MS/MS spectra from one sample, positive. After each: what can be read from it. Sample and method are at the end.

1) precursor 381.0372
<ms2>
  <Peak mz="381.0375" intensity="1000" label="C17H19BrClN2O+ precursor"/>
  <Peak mz="182.0373" intensity="574" label="C9H9ClNO+"/>
  <Peak mz="168.0215" intensity="313" label="C8H7ClNO+"/>
  <Peak mz="287.0954" intensity="83" label="C16H16ClN2O+ loss of CH3Br"/>
  <Peak mz="302.1189" intensity="66" label="C17H19ClN2O+•"/>
  <Peak mz="183.0405" intensity="28"/>
  <Peak mz="301.1110" intensity="26" label="C17H18ClN2O+ loss of HBr"/>
  <Peak mz="259.0992" intensity="26"/>
  <Peak mz="187.0399" intensity="25"/>
</ms2>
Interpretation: Tentative composition C17H19BrClN2O+. RT = 26.3 min

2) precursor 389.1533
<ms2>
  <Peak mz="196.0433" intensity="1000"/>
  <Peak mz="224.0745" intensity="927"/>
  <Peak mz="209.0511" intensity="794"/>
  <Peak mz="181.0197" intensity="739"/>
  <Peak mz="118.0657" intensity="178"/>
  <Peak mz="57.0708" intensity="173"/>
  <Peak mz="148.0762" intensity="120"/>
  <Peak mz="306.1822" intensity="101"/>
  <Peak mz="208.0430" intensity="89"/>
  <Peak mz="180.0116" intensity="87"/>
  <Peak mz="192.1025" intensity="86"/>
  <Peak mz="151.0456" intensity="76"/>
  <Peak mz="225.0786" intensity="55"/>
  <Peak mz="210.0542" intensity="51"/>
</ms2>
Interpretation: By mass alone: 118.0657 C8H8N+, 57.0708 C4H9+. No formula scored well. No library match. RT = 26.3 min

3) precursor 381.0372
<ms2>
  <Peak mz="381.0375" intensity="1000" label="C17H19BrClN2O+ precursor"/>
  <Peak mz="182.0372" intensity="601" label="C9H9ClNO+"/>
  <Peak mz="168.0215" intensity="333" label="C8H7ClNO+"/>
  <Peak mz="287.0954" intensity="92" label="C16H16ClN2O+ loss of CH3Br"/>
  <Peak mz="302.1188" intensity="67" label="C17H19ClN2O+•"/>
  <Peak mz="187.0400" intensity="32"/>
  <Peak mz="301.1104" intensity="31"/>
  <Peak mz="259.1006" intensity="31" label="C15H16ClN2+"/>
  <Peak mz="155.0498" intensity="26" label="C11H7O+"/>
  <Peak mz="183.0407" intensity="24"/>
</ms2>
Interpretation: Tentative composition C17H19BrClN2O+. RT = 26.2 min

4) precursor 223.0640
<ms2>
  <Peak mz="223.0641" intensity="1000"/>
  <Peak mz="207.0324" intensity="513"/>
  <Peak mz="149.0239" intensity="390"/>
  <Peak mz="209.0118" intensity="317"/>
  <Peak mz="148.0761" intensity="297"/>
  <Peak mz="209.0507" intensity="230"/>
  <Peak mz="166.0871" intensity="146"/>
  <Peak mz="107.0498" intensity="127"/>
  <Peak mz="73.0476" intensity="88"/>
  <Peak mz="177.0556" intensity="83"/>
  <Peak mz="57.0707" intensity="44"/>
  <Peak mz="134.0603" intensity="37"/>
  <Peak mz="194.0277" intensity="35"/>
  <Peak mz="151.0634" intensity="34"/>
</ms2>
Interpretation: By mass alone: 107.0498 C7H7O+, 57.0707 C4H9+. No formula scored well. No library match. RT = 26.3 min

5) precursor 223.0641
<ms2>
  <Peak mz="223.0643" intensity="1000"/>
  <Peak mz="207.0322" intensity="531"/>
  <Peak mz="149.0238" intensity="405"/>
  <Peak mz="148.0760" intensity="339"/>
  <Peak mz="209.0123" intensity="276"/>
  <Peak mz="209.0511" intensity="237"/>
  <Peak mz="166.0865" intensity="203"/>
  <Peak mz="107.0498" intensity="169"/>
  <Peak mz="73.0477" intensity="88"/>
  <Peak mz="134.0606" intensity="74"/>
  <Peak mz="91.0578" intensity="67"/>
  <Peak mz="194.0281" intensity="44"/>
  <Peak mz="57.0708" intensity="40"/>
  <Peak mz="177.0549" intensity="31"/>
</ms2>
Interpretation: By mass alone: 107.0498 C7H7O+, 57.0708 C4H9+. No formula scored well. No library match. RT = 26.3 min

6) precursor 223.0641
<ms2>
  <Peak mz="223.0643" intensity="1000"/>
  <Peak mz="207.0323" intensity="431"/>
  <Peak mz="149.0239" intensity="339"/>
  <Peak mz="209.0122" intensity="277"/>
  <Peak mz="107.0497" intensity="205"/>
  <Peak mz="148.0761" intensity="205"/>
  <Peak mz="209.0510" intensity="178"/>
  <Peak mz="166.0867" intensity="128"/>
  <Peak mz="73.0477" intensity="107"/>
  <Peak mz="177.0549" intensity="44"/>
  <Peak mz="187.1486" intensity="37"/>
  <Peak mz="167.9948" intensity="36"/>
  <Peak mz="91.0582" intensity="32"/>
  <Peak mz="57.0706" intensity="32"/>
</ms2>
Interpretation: By mass alone: 107.0497 C7H7O+, 57.0706 C4H9+. No formula scored well. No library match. RT = 26.3 min

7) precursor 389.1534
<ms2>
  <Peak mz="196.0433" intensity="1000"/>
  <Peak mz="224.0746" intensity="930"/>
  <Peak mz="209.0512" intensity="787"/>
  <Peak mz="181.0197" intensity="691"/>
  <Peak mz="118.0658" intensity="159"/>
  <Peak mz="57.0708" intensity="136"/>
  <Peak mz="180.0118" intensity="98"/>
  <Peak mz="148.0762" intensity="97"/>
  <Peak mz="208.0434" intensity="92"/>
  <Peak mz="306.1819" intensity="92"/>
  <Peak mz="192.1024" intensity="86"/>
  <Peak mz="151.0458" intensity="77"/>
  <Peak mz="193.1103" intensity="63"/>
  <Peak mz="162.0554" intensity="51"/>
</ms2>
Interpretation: Candidate ion formulas, none certain: C20H25N2O4S+, score 0.74. If right, neutral C20H24N2O4S, [M+H]+. Assuming C20H25N2O4S+: assigned ions: 224.0746 C11H14NO2S+, 208.0434 C10H10NO2S+, 196.0433 C9H10NO2S+, 192.1024 C11H14NO2+, 180.0118 C8H6NO2S+, 162.0554 C9H8NO2+, 148.0762 C9H10NO+, 118.0658 C8H8N+, 57.0708 C4H9+. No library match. RT = 26.2 min

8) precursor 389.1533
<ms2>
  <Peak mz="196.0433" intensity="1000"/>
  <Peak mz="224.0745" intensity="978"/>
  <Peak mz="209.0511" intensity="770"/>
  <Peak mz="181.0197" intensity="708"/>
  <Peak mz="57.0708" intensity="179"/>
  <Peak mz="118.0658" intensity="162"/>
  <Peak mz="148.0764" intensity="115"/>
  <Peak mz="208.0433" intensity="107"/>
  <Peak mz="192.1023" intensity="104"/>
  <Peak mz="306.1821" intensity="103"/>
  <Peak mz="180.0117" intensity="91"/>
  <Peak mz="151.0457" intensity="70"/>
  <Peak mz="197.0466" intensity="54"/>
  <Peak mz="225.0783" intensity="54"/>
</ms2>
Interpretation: By mass alone: 118.0658 C8H8N+, 57.0708 C4H9+. No formula scored well. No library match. RT = 26.3 min

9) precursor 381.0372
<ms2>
  <Peak mz="381.0374" intensity="1000" label="C17H19BrClN2O+ precursor"/>
  <Peak mz="182.0372" intensity="658" label="C9H9ClNO+"/>
  <Peak mz="168.0215" intensity="349" label="C8H7ClNO+"/>
  <Peak mz="287.0950" intensity="100"/>
  <Peak mz="302.1185" intensity="66"/>
  <Peak mz="183.0408" intensity="42"/>
  <Peak mz="301.1109" intensity="38" label="C17H18ClN2O+ loss of HBr"/>
  <Peak mz="259.1002" intensity="35" label="C15H16ClN2+"/>
  <Peak mz="187.0403" intensity="35"/>
  <Peak mz="155.0500" intensity="30" label="C11H7O+"/>
</ms2>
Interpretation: Tentative composition C17H19BrClN2O+. RT = 26.3 min

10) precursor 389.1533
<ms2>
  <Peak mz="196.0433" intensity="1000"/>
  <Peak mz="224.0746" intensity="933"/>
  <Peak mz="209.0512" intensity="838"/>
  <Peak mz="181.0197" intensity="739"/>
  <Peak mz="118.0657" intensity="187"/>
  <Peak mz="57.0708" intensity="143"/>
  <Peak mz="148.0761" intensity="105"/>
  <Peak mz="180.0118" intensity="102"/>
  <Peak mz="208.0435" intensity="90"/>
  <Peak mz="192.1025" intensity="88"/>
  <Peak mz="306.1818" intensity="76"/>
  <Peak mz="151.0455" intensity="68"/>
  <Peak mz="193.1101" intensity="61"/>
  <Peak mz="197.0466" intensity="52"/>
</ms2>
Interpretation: Candidate ion formulas, none certain: C20H25N2O4S+, score 0.75. If right, neutral C20H24N2O4S, [M+H]+. Assuming C20H25N2O4S+: peaks explained: 224.0746 C11H14NO2S+, 208.0435 C10H10NO2S+, 196.0433 C9H10NO2S+, 192.1025 C11H14NO2+, 180.0118 C8H6NO2S+, 148.0761 C9H10NO+, 118.0657 C8H8N+, 57.0708 C4H9+. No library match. RT = 26.3 min

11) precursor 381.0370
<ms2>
  <Peak mz="381.0374" intensity="1000" label="C17H19BrClN2O+ precursor"/>
  <Peak mz="182.0372" intensity="561" label="C9H9ClNO+"/>
  <Peak mz="168.0215" intensity="299" label="C8H7ClNO+"/>
  <Peak mz="287.0952" intensity="88" label="C16H16ClN2O+ loss of CH3Br"/>
  <Peak mz="302.1184" intensity="62"/>
  <Peak mz="301.1106" intensity="36"/>
  <Peak mz="259.1009" intensity="34" label="C15H16ClN2+"/>
  <Peak mz="187.0401" intensity="30"/>
  <Peak mz="155.0500" intensity="26" label="C11H7O+"/>
</ms2>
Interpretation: Tentative composition C17H19BrClN2O+. RT = 26.3 min

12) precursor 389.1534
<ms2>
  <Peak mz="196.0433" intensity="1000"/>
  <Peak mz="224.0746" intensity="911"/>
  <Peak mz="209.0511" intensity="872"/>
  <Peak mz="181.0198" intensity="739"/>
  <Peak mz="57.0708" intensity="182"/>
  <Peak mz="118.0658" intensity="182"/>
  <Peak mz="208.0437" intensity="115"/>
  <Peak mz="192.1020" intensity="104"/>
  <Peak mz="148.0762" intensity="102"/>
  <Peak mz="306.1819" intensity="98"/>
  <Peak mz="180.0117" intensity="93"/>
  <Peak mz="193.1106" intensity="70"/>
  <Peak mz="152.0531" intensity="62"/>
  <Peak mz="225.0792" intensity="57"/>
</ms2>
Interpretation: By mass alone: 118.0658 C8H8N+, 57.0708 C4H9+. No formula scored well. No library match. RT = 26.2 min

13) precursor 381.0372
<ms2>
  <Peak mz="381.0375" intensity="1000" label="C17H19BrClN2O+ precursor"/>
  <Peak mz="182.0372" intensity="584" label="C9H9ClNO+"/>
  <Peak mz="168.0215" intensity="326" label="C8H7ClNO+"/>
  <Peak mz="287.0951" intensity="89"/>
  <Peak mz="302.1186" intensity="73"/>
  <Peak mz="259.0997" intensity="33"/>
  <Peak mz="187.0400" intensity="30"/>
  <Peak mz="155.0501" intensity="29" label="C11H7O+"/>
  <Peak mz="301.1105" intensity="28"/>
</ms2>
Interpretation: Tentative composition C17H19BrClN2O+. RT = 26.2 min

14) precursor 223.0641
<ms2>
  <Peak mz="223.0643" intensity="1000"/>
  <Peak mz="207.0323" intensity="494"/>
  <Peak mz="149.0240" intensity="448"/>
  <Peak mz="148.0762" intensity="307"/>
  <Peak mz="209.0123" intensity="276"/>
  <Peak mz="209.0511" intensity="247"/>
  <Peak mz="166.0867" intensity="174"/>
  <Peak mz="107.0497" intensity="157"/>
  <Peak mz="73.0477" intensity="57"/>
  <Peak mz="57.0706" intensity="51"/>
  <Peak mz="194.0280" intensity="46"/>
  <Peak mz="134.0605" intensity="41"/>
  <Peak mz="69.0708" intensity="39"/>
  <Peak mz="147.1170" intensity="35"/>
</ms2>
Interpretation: By mass alone: 107.0497 C7H7O+, 69.0708 C5H9+, 57.0706 C4H9+. No formula scored well. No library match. RT = 26.3 min

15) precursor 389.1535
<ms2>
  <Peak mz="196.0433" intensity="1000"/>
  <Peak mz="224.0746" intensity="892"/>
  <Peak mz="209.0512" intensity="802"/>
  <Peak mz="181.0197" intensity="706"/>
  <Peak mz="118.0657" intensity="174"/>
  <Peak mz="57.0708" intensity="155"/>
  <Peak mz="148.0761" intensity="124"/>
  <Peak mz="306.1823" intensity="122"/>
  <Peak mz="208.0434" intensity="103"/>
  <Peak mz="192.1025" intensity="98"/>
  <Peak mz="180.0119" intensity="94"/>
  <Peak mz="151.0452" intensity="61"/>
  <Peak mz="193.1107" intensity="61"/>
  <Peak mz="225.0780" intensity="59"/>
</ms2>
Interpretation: By mass alone: 118.0657 C8H8N+, 57.0708 C4H9+. No formula scored well. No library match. RT = 26.3 min

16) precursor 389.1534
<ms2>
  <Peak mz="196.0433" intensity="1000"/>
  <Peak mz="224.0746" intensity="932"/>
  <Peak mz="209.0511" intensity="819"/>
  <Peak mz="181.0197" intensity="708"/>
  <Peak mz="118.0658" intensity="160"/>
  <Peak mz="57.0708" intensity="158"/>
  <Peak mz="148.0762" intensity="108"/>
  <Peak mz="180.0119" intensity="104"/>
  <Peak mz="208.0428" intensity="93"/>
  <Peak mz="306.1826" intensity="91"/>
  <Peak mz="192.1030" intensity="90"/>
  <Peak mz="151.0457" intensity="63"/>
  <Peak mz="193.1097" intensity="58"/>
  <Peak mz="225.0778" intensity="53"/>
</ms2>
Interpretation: By mass alone: 118.0658 C8H8N+, 57.0708 C4H9+. No formula scored well. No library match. RT = 26.3 min

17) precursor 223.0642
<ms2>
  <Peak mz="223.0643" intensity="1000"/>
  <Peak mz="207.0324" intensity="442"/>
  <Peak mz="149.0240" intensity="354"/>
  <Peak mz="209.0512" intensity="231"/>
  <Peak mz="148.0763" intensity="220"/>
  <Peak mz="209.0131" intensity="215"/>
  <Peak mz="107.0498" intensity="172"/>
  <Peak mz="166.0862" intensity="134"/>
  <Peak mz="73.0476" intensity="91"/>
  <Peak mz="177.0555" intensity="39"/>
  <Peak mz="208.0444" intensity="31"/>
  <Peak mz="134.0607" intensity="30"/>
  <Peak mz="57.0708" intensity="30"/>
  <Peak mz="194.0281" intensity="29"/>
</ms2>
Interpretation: By mass alone: 107.0498 C7H7O+, 57.0708 C4H9+. No formula scored well. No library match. RT = 26.3 min

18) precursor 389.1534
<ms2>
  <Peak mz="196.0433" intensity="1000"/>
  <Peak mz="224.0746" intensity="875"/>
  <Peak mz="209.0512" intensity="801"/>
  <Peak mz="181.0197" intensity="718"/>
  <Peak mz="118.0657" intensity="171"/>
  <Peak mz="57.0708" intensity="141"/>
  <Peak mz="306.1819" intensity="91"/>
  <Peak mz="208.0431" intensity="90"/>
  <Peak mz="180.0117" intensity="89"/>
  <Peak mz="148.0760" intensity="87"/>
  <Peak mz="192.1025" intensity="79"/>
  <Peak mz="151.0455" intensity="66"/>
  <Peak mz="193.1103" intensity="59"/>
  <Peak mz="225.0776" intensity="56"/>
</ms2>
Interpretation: By mass alone: 118.0657 C8H8N+, 57.0708 C4H9+. No formula scored well. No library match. RT = 26.2 min

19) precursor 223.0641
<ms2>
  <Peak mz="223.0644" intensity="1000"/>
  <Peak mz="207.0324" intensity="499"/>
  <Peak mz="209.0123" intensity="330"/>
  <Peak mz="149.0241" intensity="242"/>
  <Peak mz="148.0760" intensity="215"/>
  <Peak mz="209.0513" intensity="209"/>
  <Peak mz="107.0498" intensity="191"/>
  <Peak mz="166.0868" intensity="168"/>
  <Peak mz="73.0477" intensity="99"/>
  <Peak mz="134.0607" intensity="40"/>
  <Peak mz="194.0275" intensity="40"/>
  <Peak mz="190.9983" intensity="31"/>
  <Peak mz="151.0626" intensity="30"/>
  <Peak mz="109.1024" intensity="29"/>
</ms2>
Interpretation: By mass alone: 151.0626 C6H7N4O+, 107.0498 C7H7O+. No formula scored well. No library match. RT = 26.2 min

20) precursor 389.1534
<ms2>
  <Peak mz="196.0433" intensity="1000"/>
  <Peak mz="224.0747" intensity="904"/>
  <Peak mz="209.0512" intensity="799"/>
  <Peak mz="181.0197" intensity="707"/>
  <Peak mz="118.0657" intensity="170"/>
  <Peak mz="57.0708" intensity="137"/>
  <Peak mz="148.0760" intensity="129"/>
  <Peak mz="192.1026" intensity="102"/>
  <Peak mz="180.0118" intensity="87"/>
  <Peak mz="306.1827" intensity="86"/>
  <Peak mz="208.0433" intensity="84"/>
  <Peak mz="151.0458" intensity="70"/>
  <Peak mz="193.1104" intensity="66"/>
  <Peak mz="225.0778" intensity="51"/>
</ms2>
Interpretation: Candidate ion formulas, none certain: C20H25N2O4S+, score 0.75. If right, neutral C20H24N2O4S, [M+H]+. Assuming C20H25N2O4S+: assigned ions: 224.0747 C11H14NO2S+, 208.0433 C10H10NO2S+, 196.0433 C9H10NO2S+, 192.1026 C11H14NO2+, 180.0118 C8H6NO2S+, 148.0760 C9H10NO+, 118.0657 C8H8N+, 57.0708 C4H9+. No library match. RT = 26.3 min

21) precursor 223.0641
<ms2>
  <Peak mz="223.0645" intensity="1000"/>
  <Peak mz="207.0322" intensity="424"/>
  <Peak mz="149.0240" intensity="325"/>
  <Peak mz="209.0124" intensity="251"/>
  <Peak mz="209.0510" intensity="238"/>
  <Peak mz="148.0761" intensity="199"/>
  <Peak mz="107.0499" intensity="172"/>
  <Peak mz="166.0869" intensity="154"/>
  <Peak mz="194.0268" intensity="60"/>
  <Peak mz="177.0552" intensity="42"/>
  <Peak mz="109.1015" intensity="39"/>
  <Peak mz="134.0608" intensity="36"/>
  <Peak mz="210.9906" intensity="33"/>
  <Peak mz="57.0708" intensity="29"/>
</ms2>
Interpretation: By mass alone: 107.0499 C7H7O+, 57.0708 C4H9+. No formula scored well. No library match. RT = 26.2 min

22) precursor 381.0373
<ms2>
  <Peak mz="381.0375" intensity="1000" label="C17H19BrClN2O+ precursor"/>
  <Peak mz="182.0372" intensity="628" label="C9H9ClNO+"/>
  <Peak mz="168.0215" intensity="333" label="C8H7ClNO+"/>
  <Peak mz="287.0954" intensity="91" label="C16H16ClN2O+ loss of CH3Br"/>
  <Peak mz="302.1191" intensity="54"/>
  <Peak mz="301.1107" intensity="33"/>
  <Peak mz="183.0405" intensity="33"/>
  <Peak mz="259.1004" intensity="33" label="C15H16ClN2+"/>
  <Peak mz="187.0401" intensity="29"/>
  <Peak mz="155.0499" intensity="28" label="C11H7O+"/>
</ms2>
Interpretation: Tentative composition C17H19BrClN2O+. RT = 26.3 min

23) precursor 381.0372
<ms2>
  <Peak mz="381.0376" intensity="1000" label="C17H19BrClN2O+ precursor"/>
  <Peak mz="182.0373" intensity="596" label="C9H9ClNO+"/>
  <Peak mz="168.0215" intensity="327" label="C8H7ClNO+"/>
  <Peak mz="287.0955" intensity="100" label="C16H16ClN2O+ loss of CH3Br"/>
  <Peak mz="302.1188" intensity="70" label="C17H19ClN2O+•"/>
  <Peak mz="259.1009" intensity="40" label="C15H16ClN2+"/>
  <Peak mz="187.0399" intensity="33"/>
  <Peak mz="155.0503" intensity="31" label="C11H7O+"/>
  <Peak mz="301.1111" intensity="28" label="C17H18ClN2O+ loss of HBr"/>
</ms2>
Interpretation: Tentative composition C17H19BrClN2O+. RT = 26.2 min

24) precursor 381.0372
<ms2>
  <Peak mz="381.0376" intensity="1000" label="C17H19BrClN2O+ precursor"/>
  <Peak mz="182.0373" intensity="670" label="C9H9ClNO+"/>
  <Peak mz="168.0216" intensity="330" label="C8H7ClNO+"/>
  <Peak mz="287.0952" intensity="92" label="C16H16ClN2O+ loss of CH3Br"/>
  <Peak mz="302.1185" intensity="68"/>
  <Peak mz="259.1003" intensity="37" label="C15H16ClN2+"/>
  <Peak mz="187.0405" intensity="36"/>
  <Peak mz="301.1111" intensity="31" label="C17H18ClN2O+ loss of HBr"/>
  <Peak mz="183.0401" intensity="29"/>
  <Peak mz="155.0505" intensity="28" label="C11H7O+"/>
</ms2>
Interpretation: Tentative composition C17H19BrClN2O+. RT = 26.2 min

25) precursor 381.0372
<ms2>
  <Peak mz="381.0375" intensity="1000" label="C17H19BrClN2O+ precursor"/>
  <Peak mz="182.0372" intensity="627" label="C9H9ClNO+"/>
  <Peak mz="168.0215" intensity="340" label="C8H7ClNO+"/>
  <Peak mz="287.0953" intensity="100" label="C16H16ClN2O+ loss of CH3Br"/>
  <Peak mz="302.1188" intensity="69" label="C17H19ClN2O+•"/>
  <Peak mz="155.0503" intensity="38" label="C11H7O+"/>
  <Peak mz="187.0405" intensity="33"/>
  <Peak mz="259.1003" intensity="29" label="C15H16ClN2+"/>
  <Peak mz="183.0407" intensity="27"/>
  <Peak mz="301.1098" intensity="26"/>
</ms2>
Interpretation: Tentative composition C17H19BrClN2O+. RT = 26.2 min

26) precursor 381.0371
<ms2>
  <Peak mz="381.0376" intensity="1000" label="C17H19BrClN2O+ precursor"/>
  <Peak mz="182.0373" intensity="641" label="C9H9ClNO+"/>
  <Peak mz="168.0215" intensity="333" label="C8H7ClNO+"/>
  <Peak mz="287.0955" intensity="97" label="C16H16ClN2O+ loss of CH3Br"/>
  <Peak mz="302.1186" intensity="65"/>
  <Peak mz="259.1003" intensity="37" label="C15H16ClN2+"/>
  <Peak mz="187.0401" intensity="37"/>
  <Peak mz="301.1116" intensity="31" label="C17H18ClN2O+ loss of HBr"/>
  <Peak mz="155.0501" intensity="30" label="C11H7O+"/>
  <Peak mz="183.0409" intensity="28"/>
</ms2>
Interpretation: Tentative composition C17H19BrClN2O+. RT = 26.3 min

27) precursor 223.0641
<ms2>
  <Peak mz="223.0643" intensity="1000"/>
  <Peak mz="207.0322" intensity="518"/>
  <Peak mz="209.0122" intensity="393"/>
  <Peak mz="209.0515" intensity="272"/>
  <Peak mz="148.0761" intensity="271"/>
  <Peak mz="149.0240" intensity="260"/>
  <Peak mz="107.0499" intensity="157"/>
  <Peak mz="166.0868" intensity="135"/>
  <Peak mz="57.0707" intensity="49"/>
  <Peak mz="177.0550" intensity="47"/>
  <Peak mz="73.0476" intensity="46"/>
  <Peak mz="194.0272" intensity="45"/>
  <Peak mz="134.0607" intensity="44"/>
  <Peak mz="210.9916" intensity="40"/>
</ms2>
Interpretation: By mass alone: 107.0499 C7H7O+, 57.0707 C4H9+. No formula scored well. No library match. RT = 26.2 min

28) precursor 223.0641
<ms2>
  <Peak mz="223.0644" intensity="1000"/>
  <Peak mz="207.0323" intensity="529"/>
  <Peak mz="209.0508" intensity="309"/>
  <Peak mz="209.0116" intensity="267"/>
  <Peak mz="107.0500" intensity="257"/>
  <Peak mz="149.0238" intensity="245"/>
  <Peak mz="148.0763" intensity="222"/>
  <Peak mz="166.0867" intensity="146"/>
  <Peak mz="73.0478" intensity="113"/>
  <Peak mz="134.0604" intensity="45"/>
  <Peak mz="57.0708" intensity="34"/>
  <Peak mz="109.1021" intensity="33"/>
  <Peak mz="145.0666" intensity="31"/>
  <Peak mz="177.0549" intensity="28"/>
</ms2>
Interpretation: By mass alone: 107.0500 C7H7O+, 57.0708 C4H9+. No formula scored well. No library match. RT = 26.2 min

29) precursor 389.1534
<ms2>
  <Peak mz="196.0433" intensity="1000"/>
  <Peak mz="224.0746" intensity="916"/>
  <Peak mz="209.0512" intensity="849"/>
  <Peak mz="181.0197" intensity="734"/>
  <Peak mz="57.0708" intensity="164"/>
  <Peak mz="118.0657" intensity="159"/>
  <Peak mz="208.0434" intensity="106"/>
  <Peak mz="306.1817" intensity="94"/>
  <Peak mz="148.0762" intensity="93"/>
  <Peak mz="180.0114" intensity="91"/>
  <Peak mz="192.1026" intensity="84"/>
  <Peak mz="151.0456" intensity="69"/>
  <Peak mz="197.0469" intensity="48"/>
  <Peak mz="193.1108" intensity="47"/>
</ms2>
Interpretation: By mass alone: 118.0657 C8H8N+, 57.0708 C4H9+. No formula scored well. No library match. RT = 26.2 min

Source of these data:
This injection: method: hydroxyl derivatization; run type: blank
Title: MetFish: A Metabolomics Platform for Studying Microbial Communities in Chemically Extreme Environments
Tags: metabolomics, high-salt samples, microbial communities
